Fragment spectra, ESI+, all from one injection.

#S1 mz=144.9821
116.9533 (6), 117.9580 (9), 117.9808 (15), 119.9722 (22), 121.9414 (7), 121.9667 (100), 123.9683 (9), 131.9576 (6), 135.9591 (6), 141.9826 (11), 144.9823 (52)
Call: Likely inorganic or metal-containing ion. (p = 0.80). Retention 594 s.

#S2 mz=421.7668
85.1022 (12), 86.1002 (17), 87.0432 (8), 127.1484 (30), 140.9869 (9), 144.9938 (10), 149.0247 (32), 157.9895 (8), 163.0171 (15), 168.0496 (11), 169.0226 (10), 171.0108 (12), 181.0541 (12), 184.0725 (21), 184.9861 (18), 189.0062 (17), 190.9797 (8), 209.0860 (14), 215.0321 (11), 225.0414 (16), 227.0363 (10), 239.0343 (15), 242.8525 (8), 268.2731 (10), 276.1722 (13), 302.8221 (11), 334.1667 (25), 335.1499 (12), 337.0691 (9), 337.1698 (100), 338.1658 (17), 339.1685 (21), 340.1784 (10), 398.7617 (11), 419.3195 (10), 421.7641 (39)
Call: No confident formula. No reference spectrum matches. Retention 598 s.

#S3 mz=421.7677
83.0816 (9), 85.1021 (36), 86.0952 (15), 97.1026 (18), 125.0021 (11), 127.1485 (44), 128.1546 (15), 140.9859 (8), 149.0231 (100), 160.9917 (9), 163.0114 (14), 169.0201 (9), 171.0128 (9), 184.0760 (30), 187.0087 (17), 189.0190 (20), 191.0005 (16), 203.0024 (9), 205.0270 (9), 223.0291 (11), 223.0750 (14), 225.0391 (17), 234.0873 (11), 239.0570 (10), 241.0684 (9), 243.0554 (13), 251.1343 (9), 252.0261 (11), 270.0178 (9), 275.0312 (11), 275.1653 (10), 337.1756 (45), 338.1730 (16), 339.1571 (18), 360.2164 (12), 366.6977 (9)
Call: No confident formula. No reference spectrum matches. Retention 599 s.

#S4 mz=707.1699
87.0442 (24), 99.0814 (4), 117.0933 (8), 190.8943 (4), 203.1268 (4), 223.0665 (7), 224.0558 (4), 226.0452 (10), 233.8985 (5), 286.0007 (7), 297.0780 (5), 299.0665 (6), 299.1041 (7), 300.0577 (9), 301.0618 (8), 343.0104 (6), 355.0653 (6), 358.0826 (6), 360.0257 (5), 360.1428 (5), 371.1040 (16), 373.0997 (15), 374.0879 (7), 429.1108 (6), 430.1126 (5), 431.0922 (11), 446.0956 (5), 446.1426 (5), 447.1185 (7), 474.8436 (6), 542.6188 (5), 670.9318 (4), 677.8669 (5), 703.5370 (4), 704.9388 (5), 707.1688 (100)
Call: No confident formula. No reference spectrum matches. Retention 599 s.

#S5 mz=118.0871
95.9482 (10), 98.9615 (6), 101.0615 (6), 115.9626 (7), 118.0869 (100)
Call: Ion formula probably C5H12NO2+. Retention 600 s.

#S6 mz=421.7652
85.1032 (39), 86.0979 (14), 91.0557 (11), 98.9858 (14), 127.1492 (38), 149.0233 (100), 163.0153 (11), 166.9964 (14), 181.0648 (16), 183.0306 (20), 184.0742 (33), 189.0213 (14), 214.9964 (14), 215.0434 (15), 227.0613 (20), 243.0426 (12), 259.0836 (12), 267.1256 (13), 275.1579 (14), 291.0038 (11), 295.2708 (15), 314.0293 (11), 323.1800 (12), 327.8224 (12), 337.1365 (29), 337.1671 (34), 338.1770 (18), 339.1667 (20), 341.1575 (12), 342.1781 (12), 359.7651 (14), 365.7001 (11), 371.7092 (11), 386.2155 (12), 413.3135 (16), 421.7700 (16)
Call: Precursor loses C4H8 to 365.7001. No confident formula. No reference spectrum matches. Retention 600 s.

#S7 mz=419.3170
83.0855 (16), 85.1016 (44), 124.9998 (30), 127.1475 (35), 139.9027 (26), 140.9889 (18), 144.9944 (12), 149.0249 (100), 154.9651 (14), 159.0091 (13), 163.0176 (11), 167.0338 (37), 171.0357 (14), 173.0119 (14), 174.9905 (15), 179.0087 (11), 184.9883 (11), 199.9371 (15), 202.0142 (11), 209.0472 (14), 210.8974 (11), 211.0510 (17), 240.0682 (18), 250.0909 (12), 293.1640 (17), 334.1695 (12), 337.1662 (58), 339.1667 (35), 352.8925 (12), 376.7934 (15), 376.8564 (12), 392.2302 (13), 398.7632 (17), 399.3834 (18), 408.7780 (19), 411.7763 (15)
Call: Ion formula probably C26H43O4+. Some main peaks are unassigned, so the spectrum may be mixed. Retention 603 s.

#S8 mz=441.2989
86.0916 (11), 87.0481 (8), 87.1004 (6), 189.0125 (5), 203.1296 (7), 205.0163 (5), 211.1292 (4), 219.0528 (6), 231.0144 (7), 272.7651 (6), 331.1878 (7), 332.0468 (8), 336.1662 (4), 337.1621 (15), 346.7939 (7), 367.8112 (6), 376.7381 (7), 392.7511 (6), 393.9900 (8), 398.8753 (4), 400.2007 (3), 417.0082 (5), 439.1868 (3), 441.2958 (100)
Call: Ion formula probably C26H42NaO4+. Another ion of the same compound would help confirm this. Retention 603 s.

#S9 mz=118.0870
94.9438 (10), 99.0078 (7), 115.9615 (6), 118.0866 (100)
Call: Ion formula probably C5H12NO2+. Retention 603 s.

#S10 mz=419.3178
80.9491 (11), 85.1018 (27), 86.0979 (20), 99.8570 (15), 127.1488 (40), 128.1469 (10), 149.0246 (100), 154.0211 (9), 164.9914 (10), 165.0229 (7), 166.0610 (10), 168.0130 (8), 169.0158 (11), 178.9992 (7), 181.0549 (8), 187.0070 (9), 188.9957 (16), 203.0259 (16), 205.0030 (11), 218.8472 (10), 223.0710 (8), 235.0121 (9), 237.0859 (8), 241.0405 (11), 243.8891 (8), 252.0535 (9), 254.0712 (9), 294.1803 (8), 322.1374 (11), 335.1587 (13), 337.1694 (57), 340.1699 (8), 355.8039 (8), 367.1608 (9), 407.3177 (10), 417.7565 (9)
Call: No confident formula. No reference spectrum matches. Retention 604 s.

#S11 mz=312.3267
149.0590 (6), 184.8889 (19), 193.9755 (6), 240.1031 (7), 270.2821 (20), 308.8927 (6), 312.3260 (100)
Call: Ion formula probably C20H42NO+. Retention 611 s.

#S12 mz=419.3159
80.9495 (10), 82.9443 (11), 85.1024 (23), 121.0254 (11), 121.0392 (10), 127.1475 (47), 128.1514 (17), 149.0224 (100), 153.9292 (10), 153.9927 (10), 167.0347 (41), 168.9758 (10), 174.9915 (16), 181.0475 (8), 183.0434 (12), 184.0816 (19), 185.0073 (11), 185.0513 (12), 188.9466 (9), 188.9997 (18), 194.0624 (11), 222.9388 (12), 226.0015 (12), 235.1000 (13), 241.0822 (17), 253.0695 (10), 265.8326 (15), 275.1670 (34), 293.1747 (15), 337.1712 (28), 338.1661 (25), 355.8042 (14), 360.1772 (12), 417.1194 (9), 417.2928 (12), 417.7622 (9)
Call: C26H43O4+; most likely C26H42O4 as [M+H]+. No structure assigned. Some main peaks are unassigned, so the spectrum may be mixed. Retention 613 s.

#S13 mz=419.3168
80.9411 (7), 85.1010 (6, C6H13+), 86.0938 (11), 93.0710 (8, C7H9+), 109.1009 (9, C8H13+), 121.0304 (7), 125.0011 (16), 127.1500 (22), 128.1567 (9), 149.0027 (6), 149.0245 (100, C8H5O3+), 149.1339 (5), 167.0325 (15, C8H7O4+), 173.1492 (9), 176.9966 (9), 181.0466 (7), 184.0568 (6), 184.0747 (14), 184.9710 (6), 208.0687 (7), 208.9122 (6), 227.0441 (7), 228.1824 (7), 241.0728 (9), 245.0027 (7), 254.8125 (6), 260.0071 (8), 303.0217 (9), 337.1739 (22), 352.1882 (7), 356.7574 (6), 358.9635 (9), 374.2191 (6), 379.7660 (9), 416.9742 (7), 417.2774 (6)
Call: C26H43O4+; most likely C26H42O4 as [M+H]+. No structure assigned. Likely class: Benzene and substituted derivatives. (p = 0.80). Retention 614 s.
Chance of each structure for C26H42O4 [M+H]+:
Diisononyl phthalate, CC(C)CCCCCCOC(=O)c1ccccc1C(=O)OCCCCCCC(C)C 0.08
Di(2,6-dimethyl-4-heptyl) phthalate, CC(C)CC(CC(C)C)OC(=O)c1ccccc1C(=O)OC(CC(C)C)CC(C)C 0.06
not listed 0.86

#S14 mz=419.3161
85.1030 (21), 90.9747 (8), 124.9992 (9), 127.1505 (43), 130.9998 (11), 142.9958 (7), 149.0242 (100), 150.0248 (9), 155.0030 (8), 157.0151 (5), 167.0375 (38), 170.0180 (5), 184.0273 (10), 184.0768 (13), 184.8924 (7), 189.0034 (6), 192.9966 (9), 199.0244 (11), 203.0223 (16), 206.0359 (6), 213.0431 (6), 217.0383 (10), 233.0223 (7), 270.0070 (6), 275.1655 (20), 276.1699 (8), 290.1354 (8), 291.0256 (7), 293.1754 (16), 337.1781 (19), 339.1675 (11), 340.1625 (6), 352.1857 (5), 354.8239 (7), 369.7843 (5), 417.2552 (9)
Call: C26H43O4+; most likely C26H42O4 as [M+H]+. No structure assigned. Some main peaks are unassigned, so the spectrum may be mixed. Retention 615 s.

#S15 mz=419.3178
81.0707 (7, C6H9+), 82.9442 (5), 85.1017 (37, C6H13+), 115.9619 (7), 121.0356 (5), 125.0033 (6), 127.1279 (9), 127.1459 (18), 137.9177 (7), 149.0230 (100, C8H5O3+), 151.0284 (7), 154.9974 (5), 155.9341 (7), 174.9908 (5), 184.0801 (7), 185.0206 (13), 187.0122 (7), 189.9985 (12), 200.9945 (9), 233.8928 (6), 266.0870 (6), 275.1723 (7), 276.1642 (11), 277.8042 (10), 280.1241 (8), 281.8925 (5), 283.0299 (6), 317.1562 (7), 334.1918 (10), 337.1675 (30), 338.1357 (8), 346.7949 (6), 370.8412 (9), 400.2327 (8), 417.2561 (5), 417.3368 (8)
Call: Ion formula probably C26H43O4+. Likely class: Benzene and substituted derivatives. (p = 0.86). Retention 617 s.
Chance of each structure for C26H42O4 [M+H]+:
Diisononyl phthalate, CC(C)CCCCCCOC(=O)c1ccccc1C(=O)OCCCCCCC(C)C 0.10
bis(3,4,4-trimethylhexyl) benzene-1,2-dicarboxylate, CCC(C)(C)C(C)CCOC(=O)c1ccccc1C(=O)OCCC(C)C(C)(C)CC 0.03
not listed 0.87

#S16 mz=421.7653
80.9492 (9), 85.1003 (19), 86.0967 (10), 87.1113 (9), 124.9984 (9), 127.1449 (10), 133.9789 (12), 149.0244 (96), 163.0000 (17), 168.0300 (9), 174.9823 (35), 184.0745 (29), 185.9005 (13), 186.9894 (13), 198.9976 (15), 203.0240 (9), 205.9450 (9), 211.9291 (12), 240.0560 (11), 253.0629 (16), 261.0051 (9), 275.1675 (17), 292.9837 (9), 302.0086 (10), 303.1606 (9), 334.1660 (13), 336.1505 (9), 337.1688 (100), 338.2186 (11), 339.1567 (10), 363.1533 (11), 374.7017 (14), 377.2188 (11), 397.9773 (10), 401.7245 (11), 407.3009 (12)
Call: No confident formula. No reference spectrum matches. Retention 624 s.

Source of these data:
Species: Mus musculus
MS platform: Bruker impact HD (Q-TOF)
Preparation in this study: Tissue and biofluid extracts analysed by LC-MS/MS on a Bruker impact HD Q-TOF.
Study design: Metabolomics of maternal and fetal tissues and biofluids in a mouse maternal immune stimulation (MIA) model at embryonic day 17.5. Dams were injected with saline or poly(I:C), and many organs were sampled to study the fetomaternal metabolome and the microbiome's role.
Treatment: poly(I:C) (maternal immune stimulation)
Material: serum
Time: embryonic day 17.5
Project: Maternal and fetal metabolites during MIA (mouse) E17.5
Keywords: Microbiome, pregnancy, fetomaternal
